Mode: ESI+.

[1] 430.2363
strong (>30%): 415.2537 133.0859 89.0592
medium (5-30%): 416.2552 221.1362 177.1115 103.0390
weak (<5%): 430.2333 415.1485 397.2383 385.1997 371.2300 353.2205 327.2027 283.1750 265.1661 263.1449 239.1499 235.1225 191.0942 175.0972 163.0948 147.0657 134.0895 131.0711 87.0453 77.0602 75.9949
Fragments with one fitting formula: 103.0390 C4H7O3+, 89.0592 C4H9O2+. Observed at 2.7 min.

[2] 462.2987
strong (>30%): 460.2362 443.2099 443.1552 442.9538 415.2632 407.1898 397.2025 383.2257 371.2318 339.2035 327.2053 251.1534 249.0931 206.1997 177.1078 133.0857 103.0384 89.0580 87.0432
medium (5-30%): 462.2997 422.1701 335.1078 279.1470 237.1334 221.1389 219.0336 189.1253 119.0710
Fragments with one fitting formula: 119.0710 C5H11O3+, 103.0384 C4H7O3+, 87.0432 C4H7O2+. Observed at 2.7 min.

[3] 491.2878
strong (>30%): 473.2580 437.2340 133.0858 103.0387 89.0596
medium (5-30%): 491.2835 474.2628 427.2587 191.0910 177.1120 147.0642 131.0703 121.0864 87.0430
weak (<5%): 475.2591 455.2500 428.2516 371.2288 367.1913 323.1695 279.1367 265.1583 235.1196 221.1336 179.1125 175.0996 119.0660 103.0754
Fragments with one fitting formula: 131.0703 C6H11O3+, 121.0864 C5H13O3+, 103.0387 C4H7O3+, 89.0596 C4H9O2+, 87.0430 C4H7O2+. Observed at 2.7 min.

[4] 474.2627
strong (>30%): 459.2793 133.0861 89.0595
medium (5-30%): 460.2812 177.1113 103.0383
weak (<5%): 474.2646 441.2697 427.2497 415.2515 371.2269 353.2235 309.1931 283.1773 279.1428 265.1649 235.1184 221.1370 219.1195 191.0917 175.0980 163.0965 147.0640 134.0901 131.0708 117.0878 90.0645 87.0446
Fragments with one fitting formula: 103.0383 C4H7O3+, 89.0595 C4H9O2+. Observed at 2.8 min.

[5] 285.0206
strong (>30%): 285.0208 [precursor] 156.0117 [C6H6NO2S+ (*S(=O)(=O)c1ccc(N)cc1)]
medium (5-30%): 158.0061 157.0159 108.0461 92.0493 [C6H6N+ (*c1ccc(N)cc1)]
weak (<5%): 259.0028 255.0582 248.2472 240.0984 223.0746 223.0254 191.9619 190.9899 165.0980 151.1051 142.8913 133.0126 132.0987 131.0244 131.0083 130.0170 120.0564 119.9221 109.9513 109.1046 93.0619 80.0480
Likely Sulfachloropyridazine, Nc1ccc(S(=O)(=O)Nc2ccc(Cl)nn2)cc1 (C10H9ClN4O2S, [M+H]+). Likely class: Benzene and substituted derivatives. Estimated probability 0.88. Observed at 2.8 min.
Ranked candidates for C10H9ClN4O2S [M+H]+: Sulfachloropyridazine, Nc1ccc(S(=O)(=O)Nc2ccc(Cl)nn2)cc1 (88%); Sulfaclozine, Nc1ccc(S(=O)(=O)Nc2cncc(Cl)n2)cc1 (4%); other (8%)

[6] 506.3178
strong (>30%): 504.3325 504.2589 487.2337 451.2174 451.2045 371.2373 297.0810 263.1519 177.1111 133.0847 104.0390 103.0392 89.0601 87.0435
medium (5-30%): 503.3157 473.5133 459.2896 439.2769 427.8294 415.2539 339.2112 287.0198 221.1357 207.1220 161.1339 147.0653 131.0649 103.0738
Losses from the precursor: C3H9NO2 to 415.2539. Fragments with one fitting formula: 103.0392 C4H7O3+, 89.0601 C4H9O2+, 87.0435 C4H7O2+. Observed at 2.8 min.

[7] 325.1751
strong (>30%): 182.0806 [C9H12NO3+] 164.0702 [C9H10NO2+] 126.0907 [C7H12NO+]
medium (5-30%): 287.0286 285.2480 243.0816 183.0891 165.0751 136.0755 [C8H10NO+] 124.0756 [C7H10NO+] 122.0606 [C7H8NO+] 81.9729
weak (<5%): 310.1638 274.1039 271.1304 255.0816 244.1247 236.1060 232.0948 230.0987 221.1290 [C12H17N2O2+] 204.1807 196.0967 195.0793 [C14H11O+] 158.0892 123.1140 93.0703 83.0864 [C6H11+]
The ion is C16H25N2O5+. A better scan would help confirm this. Estimated probability 0.91. Observed at 2.8 min.

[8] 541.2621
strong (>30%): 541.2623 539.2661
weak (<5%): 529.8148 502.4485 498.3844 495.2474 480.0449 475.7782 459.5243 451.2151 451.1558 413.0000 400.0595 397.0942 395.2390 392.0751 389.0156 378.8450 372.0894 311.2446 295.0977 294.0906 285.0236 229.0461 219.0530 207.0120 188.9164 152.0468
Ion formula probably C22H46KO12+. This ion alone may not settle the call. Observed at 2.8 min.

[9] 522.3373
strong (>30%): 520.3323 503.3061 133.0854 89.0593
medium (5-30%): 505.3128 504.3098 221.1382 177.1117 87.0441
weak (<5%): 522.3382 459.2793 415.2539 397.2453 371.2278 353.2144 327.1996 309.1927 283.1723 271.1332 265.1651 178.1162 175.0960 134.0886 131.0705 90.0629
Fragments with one fitting formula: 89.0593 C4H9O2+, 87.0441 C4H7O2+. Observed at 2.8 min.

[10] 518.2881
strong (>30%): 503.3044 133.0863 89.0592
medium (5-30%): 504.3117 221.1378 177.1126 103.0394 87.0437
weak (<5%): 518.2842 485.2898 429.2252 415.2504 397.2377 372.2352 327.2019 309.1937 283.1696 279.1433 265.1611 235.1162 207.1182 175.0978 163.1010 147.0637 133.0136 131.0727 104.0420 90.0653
Fragments with one fitting formula: 103.0394 C4H7O3+, 89.0592 C4H9O2+, 87.0437 C4H7O2+. Observed at 2.9 min.

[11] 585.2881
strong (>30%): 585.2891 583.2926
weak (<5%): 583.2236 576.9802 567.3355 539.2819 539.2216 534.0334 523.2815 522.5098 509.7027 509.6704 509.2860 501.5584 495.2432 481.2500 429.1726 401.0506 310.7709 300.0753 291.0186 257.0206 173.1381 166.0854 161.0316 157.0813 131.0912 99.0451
Ion formula probably C24H50KO13+. A better scan would help confirm this. Observed at 2.9 min.

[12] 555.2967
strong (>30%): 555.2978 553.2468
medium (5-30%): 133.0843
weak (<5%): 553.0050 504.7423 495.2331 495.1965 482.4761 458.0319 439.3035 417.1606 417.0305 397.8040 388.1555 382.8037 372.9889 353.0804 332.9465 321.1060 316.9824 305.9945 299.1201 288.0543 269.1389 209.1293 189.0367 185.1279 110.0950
Ion formula probably C23H48NaO13+. This ion alone may not settle the call. Observed at 2.9 min.

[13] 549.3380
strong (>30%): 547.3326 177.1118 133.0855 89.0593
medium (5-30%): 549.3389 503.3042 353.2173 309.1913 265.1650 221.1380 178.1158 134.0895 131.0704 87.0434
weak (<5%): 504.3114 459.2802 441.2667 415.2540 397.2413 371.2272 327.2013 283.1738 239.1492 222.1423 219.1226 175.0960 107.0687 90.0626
Fragments with one fitting formula: 131.0704 C6H11O3+, 89.0593 C4H9O2+, 87.0434 C4H7O2+. Observed at 2.9 min.

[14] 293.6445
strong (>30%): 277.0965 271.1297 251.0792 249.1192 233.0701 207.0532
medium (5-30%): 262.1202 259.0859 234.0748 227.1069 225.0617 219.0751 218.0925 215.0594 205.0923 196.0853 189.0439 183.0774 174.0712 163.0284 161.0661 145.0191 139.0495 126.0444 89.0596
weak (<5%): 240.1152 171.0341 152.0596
Fragments with one fitting formula: 89.0596 C4H9O2+. Observed at 2.9 min.

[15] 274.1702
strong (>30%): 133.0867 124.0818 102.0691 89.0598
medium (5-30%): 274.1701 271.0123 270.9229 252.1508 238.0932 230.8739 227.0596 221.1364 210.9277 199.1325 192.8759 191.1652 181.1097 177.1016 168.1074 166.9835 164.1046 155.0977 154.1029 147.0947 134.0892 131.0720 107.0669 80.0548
No confident match or formula. Observed at 2.9 min.

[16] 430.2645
strong (>30%): 430.2701 413.2369 [C18H37O10+ (NH3 lost)] 89.0586 [C4H9O2+] 87.0437 [C4H7O2+]
medium (5-30%): 428.2475 415.2518 414.2418 413.1859 411.2245 409.1532 406.4804 384.2023 373.2280 359.7574 339.0743 331.8371 302.1985 285.1869 241.1448 230.0383 219.1349 189.0351 188.0700 [C11H10NO2+] 177.1094 155.0946 133.0837 131.0713 79.0498
Ion formula probably C18H40NO10+. This ion alone may not settle the call. Estimated probability 0.58. Observed at 2.9 min.

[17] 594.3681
strong (>30%): 592.3638 591.3591 177.1115 133.0856 89.0593 [C4H9O2+]
medium (5-30%): 594.3661 353.2175 309.1896 [C14H29O7+] 265.1619 221.1381 [C10H21O5+] 175.0965 [C8H15O4+] 134.0884 131.0682 87.0442 [C4H7O2+]
weak (<5%): 549.3363 547.3344 [C24H51O13+ (CH5NO lost)] 539.2719 503.3071 [C22H47O12+ (C3H9NO2 lost)] 459.2834 441.2707 397.2365 371.2284 354.2188 223.1541 222.1413 219.1208 178.1128 90.0631
C25H56NO14+; most likely C25H52O14 as [M+NH4]+. No structure assigned. Likely class: Organooxygen compounds. Estimated probability 0.89. Observed at 3.0 min.
Ranked candidates for C25H52O14 [M+NH4]+: OCCOCCOCCOCCOCCOCCOCCOCCOCCOCCOCCOCCOCO (in silico) (8%); OCCOCCOCCOCCOCCOCCOCCOCCOCCOCCOCCOCC(O)CO (in silico) (5%); other (87%)

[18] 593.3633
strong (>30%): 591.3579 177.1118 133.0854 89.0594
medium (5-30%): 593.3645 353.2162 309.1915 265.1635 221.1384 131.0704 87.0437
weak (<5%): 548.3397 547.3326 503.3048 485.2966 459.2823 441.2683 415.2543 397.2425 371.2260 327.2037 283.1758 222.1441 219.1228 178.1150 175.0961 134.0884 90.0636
Fragments with one fitting formula: 131.0704 C6H11O3+, 89.0594 C4H9O2+, 87.0437 C4H7O2+. Observed at 3.0 min.

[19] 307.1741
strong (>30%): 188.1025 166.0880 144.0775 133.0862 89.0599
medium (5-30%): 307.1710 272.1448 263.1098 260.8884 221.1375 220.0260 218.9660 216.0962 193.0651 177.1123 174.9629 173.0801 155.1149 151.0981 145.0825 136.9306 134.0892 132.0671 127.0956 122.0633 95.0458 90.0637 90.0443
Candidate ion formulas, none certain: C14H27O7+ (score 0.37, explains 42%). Fragments with one fitting formula: 89.0599 C4H9O2+. Observed at 3.0 min.

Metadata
Sample origin: Homo sapiens
Mass spectrometer: maXis
Study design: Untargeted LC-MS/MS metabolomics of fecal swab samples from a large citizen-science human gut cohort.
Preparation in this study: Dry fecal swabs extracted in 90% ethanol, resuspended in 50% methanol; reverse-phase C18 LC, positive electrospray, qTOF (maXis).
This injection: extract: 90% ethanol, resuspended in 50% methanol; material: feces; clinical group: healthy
Data set: AmericanGut3K dataset
Repository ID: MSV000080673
